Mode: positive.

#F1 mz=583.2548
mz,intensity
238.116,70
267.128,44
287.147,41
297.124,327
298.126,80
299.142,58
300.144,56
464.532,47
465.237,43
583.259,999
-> Best ion formula, uncertain: C33H35N4O6+. Confidence 0.84. It comes off at 3.7 min.
Annotated peaks: 583.259: C33H35N4O6+ precursor; 300.144: C14H22NO6+; 267.128: C8H19N4O6+
Candidates for C33H34N4O6 [M+H]+, with the chance of each: 0.16 C=CC1=C(C)C(=O)NC1=Cc1[nH]c(Cc2[nH]c3c(c2CCC(=O)O)C(C)C2=C(C=C)C(=O)NC2=C3)c(CCC(=O)O)c1C; 0.03 C=Cc1c(C=C2NC(=O)C(CCC(=O)O)=C2C)[nH]c(C=c2[nH]c(=CC3=NC(=O)C(CCC(=O)O)=C3C)c(C)c2C=C)c1C; 0.81 none of these

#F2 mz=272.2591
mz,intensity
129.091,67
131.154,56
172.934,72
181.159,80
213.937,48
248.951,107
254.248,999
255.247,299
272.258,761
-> Best ion formula, uncertain: C16H34NO2+. Confidence 0.88. It comes off at 3.7 min.
Annotated peaks: 272.258: C16H34NO2+ precursor; 254.248: C16H32NO+; 129.091: C7H13O2+
Candidates for C16H33NO2 [M+H]+, with the chance of each: 0.09 3-dehydrohexadecasphinganine, CCCCCCCCCCCCCC(=O)C(N)CO; 0.91 none of these

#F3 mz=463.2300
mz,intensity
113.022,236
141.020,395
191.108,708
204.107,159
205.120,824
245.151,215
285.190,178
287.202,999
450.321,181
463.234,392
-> Best ion formula, uncertain: C25H35O8+. A better scan would help confirm this. Confidence 0.77. It comes off at 3.8 min.
Annotated peaks: 463.234: C25H35O8+ precursor; 287.202: C19H27O2+; 245.151: C16H21O2+; 205.120: C13H17O2+; 191.108: C12H15O2+; 141.020: C6H5O4+; 113.022: C5H5O3+

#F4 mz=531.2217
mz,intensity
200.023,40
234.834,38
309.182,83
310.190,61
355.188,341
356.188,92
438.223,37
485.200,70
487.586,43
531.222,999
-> Ion formula C26H36NaO10+; adduct and structure open. A better scan would help confirm this. Confidence 0.95. It comes off at 3.8 min.
Annotated peaks: 531.222: C26H36NaO10+ precursor; 355.188: C20H28NaO4+

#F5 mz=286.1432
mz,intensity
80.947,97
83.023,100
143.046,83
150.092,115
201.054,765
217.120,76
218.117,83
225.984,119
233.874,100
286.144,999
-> Tentatively Piperine, O=C(C=CC=Cc1ccc2c(c1)OCO2)N1CCCCC1 or a related isomer (C17H19NO3, [M+H]+). Confidence 0.57. It comes off at 3.9 min.
Annotated peaks: 286.144: C17H20NO3+ precursor; 218.117: C13H16NO2+; 217.120: C14H17O2+; 201.054: C12H9O3+; 150.092: C9H12NO+
Candidates for C17H19NO3 [M+H]+, with the chance of each: 0.33 Piperine, O=C(C=CC=Cc1ccc2c(c1)OCO2)N1CCCCC1; 0.67 none of these

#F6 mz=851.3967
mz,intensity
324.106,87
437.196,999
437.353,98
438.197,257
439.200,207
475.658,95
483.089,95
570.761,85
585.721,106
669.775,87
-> Best ion formula, uncertain: C48H60NaO12+. A better scan would help confirm this. Confidence 0.77. It comes off at 4.0 min.

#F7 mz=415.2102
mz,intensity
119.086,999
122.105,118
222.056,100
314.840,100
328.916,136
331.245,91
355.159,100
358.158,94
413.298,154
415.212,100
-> C24H31O6+; most likely C24H30O6 as [M+H]+. No structure assigned. A better scan would help confirm this. Confidence 0.72. It comes off at 4.0 min.
Annotated peaks: 415.212: C24H31O6+ precursor; 119.086: C9H11+

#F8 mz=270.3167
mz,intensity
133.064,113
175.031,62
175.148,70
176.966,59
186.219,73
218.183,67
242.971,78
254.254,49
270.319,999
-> Ion formula C18H40N+; adduct and structure open. A better scan would help confirm this. It comes off at 4.1 min.

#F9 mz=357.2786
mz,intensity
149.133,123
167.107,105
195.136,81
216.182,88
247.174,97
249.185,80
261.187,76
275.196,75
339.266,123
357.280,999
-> Best ion formula, uncertain: C24H37O2+. Confidence 0.65. It comes off at 4.1 min.
Annotated peaks: 357.280: C24H37O2+ precursor; 339.266: C24H35O+; 261.187: C17H25O2+; 249.185: C16H25O2+; 195.136: C12H19O2+; 167.107: C10H15O2+; 149.133: C11H17+

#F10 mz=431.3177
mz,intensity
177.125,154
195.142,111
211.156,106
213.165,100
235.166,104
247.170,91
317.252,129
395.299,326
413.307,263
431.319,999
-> Ion formula C27H43O4+; adduct and structure open. A better scan would help confirm this. It comes off at 4.4 min.

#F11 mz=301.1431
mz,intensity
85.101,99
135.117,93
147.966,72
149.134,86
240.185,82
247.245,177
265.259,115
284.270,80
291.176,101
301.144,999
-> Best ion formula, uncertain: C16H22NaO4+. A better scan would help confirm this. It comes off at 4.7 min.

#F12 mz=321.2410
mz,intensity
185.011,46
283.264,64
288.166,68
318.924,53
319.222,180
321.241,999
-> Ion formula C20H33O3+; adduct and structure open. A better scan would help confirm this. It comes off at 4.8 min.

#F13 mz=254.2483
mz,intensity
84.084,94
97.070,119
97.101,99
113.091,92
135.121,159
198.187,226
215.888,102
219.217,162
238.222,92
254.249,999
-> Best ion formula, uncertain: C16H32NO+. It comes off at 4.8 min.

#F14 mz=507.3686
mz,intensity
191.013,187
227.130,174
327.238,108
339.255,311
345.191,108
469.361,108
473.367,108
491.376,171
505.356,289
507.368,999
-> Best ion formula, uncertain: C28H52NaO6+. A better scan would help confirm this. It comes off at 5.0 min.

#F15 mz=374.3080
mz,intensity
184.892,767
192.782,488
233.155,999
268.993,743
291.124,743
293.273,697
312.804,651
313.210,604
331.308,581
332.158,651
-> Best ion formula, uncertain: C22H41NNaO2+. This ion alone may not settle the call. It comes off at 5.1 min.

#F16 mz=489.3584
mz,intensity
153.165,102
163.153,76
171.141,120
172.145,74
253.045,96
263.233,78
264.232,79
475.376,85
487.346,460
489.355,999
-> Ion formula C30H49O5+; adduct and structure open. A better scan would help confirm this. It comes off at 5.1 min.

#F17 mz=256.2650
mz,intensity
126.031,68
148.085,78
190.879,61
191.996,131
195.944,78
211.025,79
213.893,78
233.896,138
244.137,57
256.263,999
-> Best ion formula, uncertain: C16H34NO+. A better scan would help confirm this. It comes off at 5.1 min.

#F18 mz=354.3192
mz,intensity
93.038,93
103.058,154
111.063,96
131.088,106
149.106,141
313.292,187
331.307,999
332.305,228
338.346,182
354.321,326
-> Not annotated. It comes off at 5.2 min.

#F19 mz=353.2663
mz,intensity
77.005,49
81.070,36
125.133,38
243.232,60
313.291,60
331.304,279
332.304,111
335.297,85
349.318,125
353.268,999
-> Ion formula C19H38NaO4+; adduct and structure open. This ion alone may not settle the call. It comes off at 5.2 min.

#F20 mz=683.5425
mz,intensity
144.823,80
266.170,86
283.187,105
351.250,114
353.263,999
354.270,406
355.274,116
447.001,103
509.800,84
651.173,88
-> Best ion formula, uncertain: C38H76NaO8+. A better scan would help confirm this. Confidence 0.88. It comes off at 5.2 min.
Annotated peaks: 353.263: C19H38NaO4+; 283.187: C14H28NaO4+

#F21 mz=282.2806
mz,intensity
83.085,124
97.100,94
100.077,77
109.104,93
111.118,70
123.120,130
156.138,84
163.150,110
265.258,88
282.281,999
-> Best ion formula, uncertain: C18H36NO+. It comes off at 5.2 min.

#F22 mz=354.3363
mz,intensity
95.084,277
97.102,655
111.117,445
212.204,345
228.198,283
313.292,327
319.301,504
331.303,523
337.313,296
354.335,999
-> Best ion formula, uncertain: C22H44NO2+. Confidence 0.85. It comes off at 5.3 min.
Annotated peaks: 354.335: C22H44NO2+ precursor; 337.313: C22H41O2+; 319.301: C22H39O+; 228.198: C13H26NO2+; 111.117: C8H15+; 97.102: C7H13+; 95.084: C7H11+

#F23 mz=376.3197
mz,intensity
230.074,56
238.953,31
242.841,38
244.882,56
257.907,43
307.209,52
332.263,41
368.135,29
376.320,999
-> Best ion formula, uncertain: C24H42NO2+. A better scan would help confirm this. It comes off at 5.3 min.

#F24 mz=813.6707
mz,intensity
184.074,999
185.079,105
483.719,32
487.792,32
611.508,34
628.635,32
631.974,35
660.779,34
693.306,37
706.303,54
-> Tentatively the lipid SM 42:3;O2 (C47H91N2O6P, [M+H]+). The selected precursor is its M+2 isotope peak. Confidence 0.62. It comes off at 5.3 min.

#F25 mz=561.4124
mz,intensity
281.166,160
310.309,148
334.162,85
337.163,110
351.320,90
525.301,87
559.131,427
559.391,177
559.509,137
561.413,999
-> Best ion formula, uncertain: C32H58NaO6+. A better scan would help confirm this. It comes off at 5.4 min.

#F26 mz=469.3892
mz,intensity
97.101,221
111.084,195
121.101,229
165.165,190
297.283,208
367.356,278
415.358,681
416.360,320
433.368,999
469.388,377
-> Best ion formula, uncertain: C28H53O5+. Confidence 0.53. It comes off at 5.4 min.
Annotated peaks: 469.388: C28H53O5+ precursor; 433.368: C28H49O3+; 415.358: C28H47O2+; 367.356: C24H47O2+; 165.165: C12H21+; 121.101: C9H13+; 97.101: C7H13+
Candidates for C28H52O5 [M+H]+, with the chance of each: 0.07 CC(CCCC(C)(O)CCCC(C)C(=O)O)CCCC1(C)CCC2CC(O)C(C)C(C)C2O1; 0.03 CC(CCCC(C)(O)CCCC(C)(O)CCCC(C)C(=O)O)CCC1=CC(O)C(C)C(C)C1; 0.90 none of these

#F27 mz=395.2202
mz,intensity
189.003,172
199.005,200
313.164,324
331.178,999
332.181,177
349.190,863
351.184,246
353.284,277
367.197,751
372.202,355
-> Probably not a sample metabolite as such: iron adduct ion, FeC17H38N3O2Na+. Confidence 0.70. It comes off at 5.4 min.

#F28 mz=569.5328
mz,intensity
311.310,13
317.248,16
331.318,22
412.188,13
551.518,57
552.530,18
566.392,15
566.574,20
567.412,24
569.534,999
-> Precursor loses H2O to 551.518. It comes off at 5.4 min.

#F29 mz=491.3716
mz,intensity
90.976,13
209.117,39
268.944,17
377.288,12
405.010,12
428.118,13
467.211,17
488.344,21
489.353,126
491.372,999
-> Best ion formula, uncertain: C30H51O5+. A better scan would help confirm this. It comes off at 5.4 min.

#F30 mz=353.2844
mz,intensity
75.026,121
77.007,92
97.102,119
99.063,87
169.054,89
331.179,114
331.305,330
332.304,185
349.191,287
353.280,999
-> Fragments with one fitting formula: 97.102 C7H13+. It comes off at 5.4 min.

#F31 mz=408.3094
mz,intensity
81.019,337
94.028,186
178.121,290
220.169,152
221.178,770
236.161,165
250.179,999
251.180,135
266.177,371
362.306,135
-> Precursor loses CH2O2 to 362.306. Tentative formulas, best first: C24H42NO4+, score 0.86. Top candidate: [M+H]+ of C24H41NO4. Under C24H42NO4+: fragment formulas: 362.306 C23H40NO2+, 266.177 C15H24NO3+, 250.179 C15H24NO2+, 220.169 C14H22NO+, 178.121 C11H16NO+, 94.028 C5H4NO+, 81.019 CH5O4+. It comes off at 5.4 min.

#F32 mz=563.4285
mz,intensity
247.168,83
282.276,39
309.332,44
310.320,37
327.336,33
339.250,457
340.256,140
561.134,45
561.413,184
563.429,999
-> C32H60NaO6+; most likely C32H60O6 as [M+Na]+. No structure assigned. Confidence 0.73. It comes off at 5.5 min.

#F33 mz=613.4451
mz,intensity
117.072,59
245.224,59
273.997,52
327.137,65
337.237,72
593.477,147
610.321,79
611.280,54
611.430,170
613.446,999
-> Best ion formula, uncertain: C38H61O6+. A better scan would help confirm this. It comes off at 5.5 min.

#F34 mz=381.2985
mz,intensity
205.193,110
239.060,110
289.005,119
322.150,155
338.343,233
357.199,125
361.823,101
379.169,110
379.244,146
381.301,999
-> Ion formula C21H42NaO4+; adduct and structure open. This ion alone may not settle the call. It comes off at 5.5 min.

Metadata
Organism or sample type: Homo sapiens
Acquired on: maXis
Preparation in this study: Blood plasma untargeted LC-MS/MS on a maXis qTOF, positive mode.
Material: blood plasma
Clinical group: before antibiotics
Method: LC-MS/MS positive mode maXis
Time: 360 min after dosing
Treatment: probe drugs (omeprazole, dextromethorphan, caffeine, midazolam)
Data set: INN - Drug Metabolism Blood
